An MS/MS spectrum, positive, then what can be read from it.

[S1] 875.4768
875.4744 100 precursor
437.1915 8 C33H25O+
438.1961 3
873.4666 1
405.3518 1 C30H45+
446.7316 1
247.0811 1 C10H15O7+
872.9789 1
872.4636 1
119.0855 1 C9H11+
ID: C45H72NaO15+; most likely C45H72O15 as [M+Na]+. No structure assigned. Another ion of the same compound would help confirm this. Confidence 0.87. Observed at 365 s.

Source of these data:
Sample origin: Acinonyx jubatus
Acquired on: maXis
Sample metadata: treatment: original diet (Special Beef); method: C18 positive ESI maXis; health: healthy; material: feces
Project: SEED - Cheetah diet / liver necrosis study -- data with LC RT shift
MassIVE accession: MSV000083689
